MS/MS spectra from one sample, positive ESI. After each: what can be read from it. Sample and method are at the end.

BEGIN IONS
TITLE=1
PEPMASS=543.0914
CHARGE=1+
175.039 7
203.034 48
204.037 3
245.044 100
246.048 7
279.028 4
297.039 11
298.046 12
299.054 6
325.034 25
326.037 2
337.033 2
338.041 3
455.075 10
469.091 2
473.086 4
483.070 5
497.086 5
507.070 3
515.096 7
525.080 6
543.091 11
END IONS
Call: Likely formula C29H18O11 ([M+H]+, ion C29H19O11+). Confidence 0.89. Retention 306 s.
Annotated peaks: 175.039 C10H7O3+; 203.034 C11H7O4+; 245.044 C13H9O5+; 297.039 C16H9O6+; 298.046 C16H10O6+•; 299.054 C16H11O6+; 325.034 C17H9O7+; 455.075 C26H15O8+; 473.086 C26H17O9+; 483.070 C27H15O9+; 497.086 C28H17O9+; 515.096 C28H19O10+; 525.080 C29H17O10+; 543.091 C29H19O11+ (precursor)

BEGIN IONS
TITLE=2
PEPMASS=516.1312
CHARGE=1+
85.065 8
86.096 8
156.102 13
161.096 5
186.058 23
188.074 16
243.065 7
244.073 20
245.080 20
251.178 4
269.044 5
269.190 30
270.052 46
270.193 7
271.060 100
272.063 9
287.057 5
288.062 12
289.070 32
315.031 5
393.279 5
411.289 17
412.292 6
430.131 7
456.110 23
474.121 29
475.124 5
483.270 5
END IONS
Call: Neutral losses: C2H2O to 474.121, C2H4O2 to 456.110. Candidate ion formulas, none certain: C25H26NO9S+ (score 0.68, explains 86%). Assuming C25H26NO9S+: main product ions: 474.121 C23H24NO8S+, 456.110 C23H22NO7S+, 430.131 C22H24NO6S+, 315.031 C16H11O5S+, 289.070 C15H13O6+, 271.060 C15H11O5+, 269.044 C15H9O5+, 251.178 C19H23+, 245.080 C14H13O4+, 243.065 C14H11O4+, 188.074 C8H14NO2S+, 186.058 C8H12NO2S+, 161.096 C11H13O+, 156.102 C8H14NO2+, 86.096 C5H12N+, 85.065 C5H9O+. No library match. Retention 302 s.

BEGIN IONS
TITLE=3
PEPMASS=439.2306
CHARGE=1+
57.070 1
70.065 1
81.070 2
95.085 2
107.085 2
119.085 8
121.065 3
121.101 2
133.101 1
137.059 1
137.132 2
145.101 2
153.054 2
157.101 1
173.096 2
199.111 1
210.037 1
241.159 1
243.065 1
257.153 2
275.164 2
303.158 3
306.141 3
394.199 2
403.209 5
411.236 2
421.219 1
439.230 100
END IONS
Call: Neutral losses: H2O to 421.219, CO to 411.236, 2 H2O to 403.209. Fragments with one fitting formula: 157.101 C12H13+, 153.054 C8H9O3+, 145.101 C11H13+, 137.132 C10H17+, 133.101 C10H13+, 121.101 C9H13+, 121.065 C8H9O+, 119.085 C9H11+, 107.085 C8H11+, 95.085 C7H11+, 81.070 C6H9+, 70.065 C4H8N+, 57.070 C4H9+. Possible markers: 70.065 (proline immonium). No formula scored well. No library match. Retention 291 s.

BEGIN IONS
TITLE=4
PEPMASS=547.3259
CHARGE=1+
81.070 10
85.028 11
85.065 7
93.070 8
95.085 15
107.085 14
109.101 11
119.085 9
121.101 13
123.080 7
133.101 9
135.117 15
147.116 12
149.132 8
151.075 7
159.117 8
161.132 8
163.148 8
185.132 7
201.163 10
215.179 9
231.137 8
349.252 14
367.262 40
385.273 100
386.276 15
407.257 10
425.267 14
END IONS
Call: Likely formula C31H46O8 ([M+H]+, ion C31H47O8+). Confidence 0.85. Retention 295 s.
Annotated peaks: 81.070 C6H9+; 85.028 C4H5O2+; 85.065 C5H9O+; 93.070 C7H9+; 95.085 C7H11+; 107.085 C8H11+; 109.101 C8H13+; 119.085 C9H11+; 121.101 C9H13+; 123.080 C8H11O+; 133.101 C10H13+; 135.117 C10H15+; 147.116 C11H15+; 149.132 C11H17+; 151.075 C9H11O2+; 159.117 C12H15+; 161.132 C12H17+; 163.148 C12H19+; 185.132 C14H17+; 201.163 C15H21+; 215.179 C16H23+; 231.137 C15H19O2+; 349.252 C25H33O+; 367.262 C25H35O2+; 385.273 C25H37O3+; 425.267 C27H37O4+

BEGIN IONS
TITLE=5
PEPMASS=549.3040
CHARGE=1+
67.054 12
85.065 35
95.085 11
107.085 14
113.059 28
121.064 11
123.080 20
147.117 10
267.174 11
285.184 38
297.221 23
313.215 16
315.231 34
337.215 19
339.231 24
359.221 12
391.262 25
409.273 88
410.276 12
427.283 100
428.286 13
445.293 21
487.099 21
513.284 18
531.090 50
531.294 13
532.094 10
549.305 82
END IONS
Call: Likely formula C30H44O9 ([M+H]+, ion C30H45O9+). Confidence 0.80. Retention 302 s.
Annotated peaks: 67.054 C5H7+; 85.065 C5H9O+; 95.085 C7H11+; 107.085 C8H11+; 113.059 C6H9O2+; 121.064 C8H9O+; 123.080 C8H11O+; 147.117 C11H15+; 267.174 C19H23O+; 285.184 C19H25O2+; 297.221 C21H29O+; 313.215 C21H29O2+; 315.231 C21H31O2+; 337.215 C23H29O2+; 339.231 C23H31O2+; 359.221 C22H31O4+; 391.262 C27H35O2+; 409.273 C27H37O3+; 427.283 C27H39O4+; 445.293 C27H41O5+; 513.284 C30H41O7+; 531.294 C30H43O8+; 549.305 C30H45O9+ (precursor)

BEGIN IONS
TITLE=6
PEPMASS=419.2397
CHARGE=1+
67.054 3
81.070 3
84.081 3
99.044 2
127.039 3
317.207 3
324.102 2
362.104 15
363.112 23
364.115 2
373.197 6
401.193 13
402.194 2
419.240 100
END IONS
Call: Neutral losses: C2H6O to 373.197. Fragments with one fitting formula: 127.039 C6H7O3+, 99.044 C5H7O2+, 84.081 C5H10N+, 81.070 C6H9+, 67.054 C5H7+. No formula scored well. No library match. Retention 303 s.

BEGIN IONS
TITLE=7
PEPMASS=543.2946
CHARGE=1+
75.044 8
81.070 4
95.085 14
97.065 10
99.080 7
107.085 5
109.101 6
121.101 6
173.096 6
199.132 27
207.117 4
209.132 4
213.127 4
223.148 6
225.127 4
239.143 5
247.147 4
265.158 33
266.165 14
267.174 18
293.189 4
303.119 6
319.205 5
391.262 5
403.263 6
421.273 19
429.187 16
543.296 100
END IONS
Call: Candidate ion formulas, none certain: C31H43O8+ (score 0.89, explains 90%). Assuming C31H43O8+: fragments: 421.273 C28H37O3+, 403.263 C28H35O2+, 391.262 C27H35O2+, 319.205 C23H27O+, 293.189 C21H25O+, 267.174 C19H23O+, 265.158 C19H21O+, 247.147 C19H19+, 239.143 C17H19O+, 225.127 C16H17O+, 223.148 C17H19+, 213.127 C15H17O+, 209.132 C16H17+, 207.117 C16H15+, 199.132 C11H19O3+, 173.096 C12H13O+, 121.101 C9H13+, 109.101 C8H13+, 107.085 C8H11+, 99.080 C6H11O+, 97.065 C6H9O+, 95.085 C7H11+, 81.070 C6H9+, 75.044 C3H7O2+. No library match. Retention 296 s.

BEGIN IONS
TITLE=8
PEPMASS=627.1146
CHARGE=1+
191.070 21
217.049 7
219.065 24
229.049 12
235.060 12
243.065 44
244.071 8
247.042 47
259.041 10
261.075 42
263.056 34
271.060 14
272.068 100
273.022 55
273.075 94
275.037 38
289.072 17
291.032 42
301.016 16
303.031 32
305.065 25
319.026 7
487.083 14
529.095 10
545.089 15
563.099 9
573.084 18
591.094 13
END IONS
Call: Neutral losses: 2 H2O to 591.094, 3 H2O to 573.084. No formula scored well. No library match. Retention 307 s.

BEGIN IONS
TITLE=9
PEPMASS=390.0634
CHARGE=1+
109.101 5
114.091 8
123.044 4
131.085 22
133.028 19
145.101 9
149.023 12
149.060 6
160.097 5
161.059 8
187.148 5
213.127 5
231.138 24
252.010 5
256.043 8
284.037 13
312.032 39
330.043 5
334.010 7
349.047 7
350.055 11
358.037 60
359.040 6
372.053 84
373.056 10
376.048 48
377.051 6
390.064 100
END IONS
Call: Likely formula C18H15NO7S ([M+H]+, ion C18H16NO7S+). Confidence 0.77. Retention 304 s.
Annotated peaks: 123.044 C7H7O2+; 131.085 C10H11+; 133.028 C8H5O2+; 149.023 C8H5O3+; 149.060 C9H9O2+; 161.059 C10H9O2+; 256.043 C14H10NO2S+; 284.037 C15H10NO3S+; 312.032 C16H10NO4S+; 330.043 C16H12NO5S+; 358.037 C17H12NO6S+; 372.053 C18H14NO6S+; 376.048 C17H14NO7S+; 390.064 C18H16NO7S+ (precursor)

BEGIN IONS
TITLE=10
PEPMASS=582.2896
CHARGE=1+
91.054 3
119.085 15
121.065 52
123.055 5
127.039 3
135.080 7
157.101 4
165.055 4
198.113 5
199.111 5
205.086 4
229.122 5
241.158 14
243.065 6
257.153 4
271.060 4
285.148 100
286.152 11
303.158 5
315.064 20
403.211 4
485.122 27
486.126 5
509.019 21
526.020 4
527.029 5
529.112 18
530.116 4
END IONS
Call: Tentative composition C29H44NO11+. Confidence 0.57. Retention 303 s.
Annotated peaks: 119.085 C9H11+; 121.065 C8H9O+; 135.080 C9H11O+; 165.055 C9H9O3+; 198.113 C10H16NO3+; 199.111 C14H15O+; 229.122 C15H17O2+; 241.158 C17H21O+; 243.065 C14H11O4+; 257.153 C17H21O2+; 285.148 C18H21O3+; 303.158 C18H23O4+; 315.064 C20H11O4+; 403.211 C23H31O6+

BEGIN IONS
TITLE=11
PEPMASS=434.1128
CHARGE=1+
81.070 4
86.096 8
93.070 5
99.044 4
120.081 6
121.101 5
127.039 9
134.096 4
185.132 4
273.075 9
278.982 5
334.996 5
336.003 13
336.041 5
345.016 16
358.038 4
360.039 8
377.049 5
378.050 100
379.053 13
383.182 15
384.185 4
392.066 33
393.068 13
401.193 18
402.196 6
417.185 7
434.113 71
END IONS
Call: Neutral losses: C3H6 to 392.066, C4H8 to 378.050. Fragments with one fitting formula: 127.039 C6H7O3+, 120.081 C8H10N+, 86.096 C5H12N+. No formula scored well. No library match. Retention 292 s.

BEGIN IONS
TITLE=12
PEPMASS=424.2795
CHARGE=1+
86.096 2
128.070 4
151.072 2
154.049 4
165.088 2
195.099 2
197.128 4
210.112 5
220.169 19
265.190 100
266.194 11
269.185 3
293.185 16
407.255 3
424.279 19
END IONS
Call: Likely formula C22H37N3O5 ([M+H]+, ion C22H38N3O5+). Likely class: Carboxylic acids and derivatives. Confidence 0.75. Retention 296 s.
Annotated peaks: 154.049 C7H8NO3+; 197.128 C10H17N2O2+; 210.112 C11H16NO3+; 220.169 C14H22NO+; 265.190 C15H25N2O2+; 293.185 C16H25N2O3+; 424.279 C22H38N3O5+ (precursor)

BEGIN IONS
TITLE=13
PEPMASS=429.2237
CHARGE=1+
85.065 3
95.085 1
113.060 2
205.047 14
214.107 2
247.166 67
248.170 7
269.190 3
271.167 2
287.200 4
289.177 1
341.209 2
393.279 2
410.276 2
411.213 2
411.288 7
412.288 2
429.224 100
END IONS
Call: Likely formula C23H34O6 ([M+Na]+, ion C23H34NaO6+). Confidence 0.71. Retention 297 s.
Annotated peaks: 85.065 C5H9O+; 205.047 C9H10NaO4+; 247.166 C14H24NaO2+; 287.200 C19H27O2+; 429.224 C23H34NaO6+ (precursor)

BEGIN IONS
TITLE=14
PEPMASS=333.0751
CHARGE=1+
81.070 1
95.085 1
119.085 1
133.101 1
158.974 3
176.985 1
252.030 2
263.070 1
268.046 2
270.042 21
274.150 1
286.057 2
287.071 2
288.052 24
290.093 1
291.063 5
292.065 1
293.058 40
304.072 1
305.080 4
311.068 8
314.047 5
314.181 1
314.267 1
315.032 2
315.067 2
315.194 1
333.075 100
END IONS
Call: Tentative composition C20H13O5+. This scan alone may not settle the call. Retention 299 s.

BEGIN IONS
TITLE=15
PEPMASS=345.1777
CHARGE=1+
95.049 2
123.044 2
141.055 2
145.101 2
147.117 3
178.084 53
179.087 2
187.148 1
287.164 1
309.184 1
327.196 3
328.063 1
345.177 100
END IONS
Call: Tentative composition C17H26N2NaO4+. This ion alone may not settle the call. Confidence 0.81. Retention 298 s.
Annotated peaks: 145.101 C11H13+; 147.117 C11H15+; 178.084 C8H13NNaO2+; 345.177 C17H26N2NaO4+ (precursor)

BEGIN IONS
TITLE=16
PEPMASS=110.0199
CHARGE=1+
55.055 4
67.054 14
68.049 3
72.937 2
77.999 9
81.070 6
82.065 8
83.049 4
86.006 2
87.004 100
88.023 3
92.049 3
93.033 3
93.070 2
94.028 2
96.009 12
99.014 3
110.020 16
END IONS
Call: No formula scored well. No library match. Retention 293 s.

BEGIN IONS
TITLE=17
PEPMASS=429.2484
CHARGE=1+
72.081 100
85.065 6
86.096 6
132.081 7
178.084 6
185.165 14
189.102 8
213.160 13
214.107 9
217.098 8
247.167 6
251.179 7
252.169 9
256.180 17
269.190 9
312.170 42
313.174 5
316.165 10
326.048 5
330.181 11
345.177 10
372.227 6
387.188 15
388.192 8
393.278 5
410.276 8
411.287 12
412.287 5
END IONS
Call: Likely formula C23H32N4O4 ([M+H]+, ion C23H33N4O4+). Likely class: Carboxylic acids and derivatives. Confidence 0.76. Retention 291 s.
Ranked candidates for C23H32N4O4 [M+H]+: CCC1C(=O)NC(CC(C)C)C(=O)N(C)C(=Cc2ccccc2)C(=O)NCC(=O)N1C (in silico), p=0.10; none of these, p=0.90
Annotated peaks: 72.081 C4H10N+; 85.065 C5H9O+; 86.096 C5H12N+; 132.081 C9H10N+; 185.165 C10H21N2O+; 189.102 C11H13N2O+; 213.160 C11H21N2O2+; 214.107 C10H16NO4+; 217.098 C12H13N2O2+; 251.179 C19H23+; 252.169 C13H22N3O2+; 256.180 C16H22N3+; 269.190 C19H25O+; 312.170 C18H22N3O2+; 316.165 C17H22N3O3+; 330.181 C18H24N3O3+; 372.227 C21H30N3O3+

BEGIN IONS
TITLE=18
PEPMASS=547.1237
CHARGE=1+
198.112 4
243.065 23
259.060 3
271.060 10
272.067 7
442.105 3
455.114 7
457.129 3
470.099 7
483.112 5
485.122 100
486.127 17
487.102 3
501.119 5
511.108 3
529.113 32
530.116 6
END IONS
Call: Likely formula C29H22O11 ([M+H]+, ion C29H23O11+). Confidence 0.81. Retention 306 s.
Annotated peaks: 243.065 C14H11O4+; 271.060 C15H11O5+; 485.122 C28H21O8+; 529.113 C29H21O10+

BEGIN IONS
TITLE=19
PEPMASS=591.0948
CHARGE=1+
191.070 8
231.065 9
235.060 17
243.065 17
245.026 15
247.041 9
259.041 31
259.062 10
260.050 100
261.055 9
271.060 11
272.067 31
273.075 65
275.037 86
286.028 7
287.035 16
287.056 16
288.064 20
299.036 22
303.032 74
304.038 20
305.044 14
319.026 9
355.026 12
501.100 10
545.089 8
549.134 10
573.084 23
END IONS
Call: Tentative composition C30H23O11S+. Confidence 0.77. Retention 291 s.
Annotated peaks: 191.070 C11H11O3+; 231.065 C13H11O4+; 235.060 C12H11O5+; 243.065 C14H11O4+; 245.026 C13H9O3S+; 259.041 C14H11O3S+; 260.050 C14H12O3S+•; 271.060 C15H11O5+; 272.067 C15H12O5+•; 273.075 C15H13O5+; 275.037 C14H11O4S+; 299.036 C16H11O4S+; 303.032 C15H11O5S+; 304.038 C15H12O5S+•; 319.026 C15H11O6S+; 355.026 C18H11O6S+; 501.100 C28H21O7S+; 545.089 C29H21O9S+; 573.084 C30H21O10S+

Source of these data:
Organism or sample type: Alternaria
MS platform: Q Exactive
Study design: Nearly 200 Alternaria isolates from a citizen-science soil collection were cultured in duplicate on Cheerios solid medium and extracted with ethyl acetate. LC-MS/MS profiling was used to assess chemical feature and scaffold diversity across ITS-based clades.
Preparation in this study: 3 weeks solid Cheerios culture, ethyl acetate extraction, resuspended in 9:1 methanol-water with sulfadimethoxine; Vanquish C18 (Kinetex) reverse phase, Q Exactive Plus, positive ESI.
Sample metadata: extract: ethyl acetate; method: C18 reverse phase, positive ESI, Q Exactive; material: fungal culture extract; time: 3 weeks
Project: Chemical and Genetic Fungal Diversity
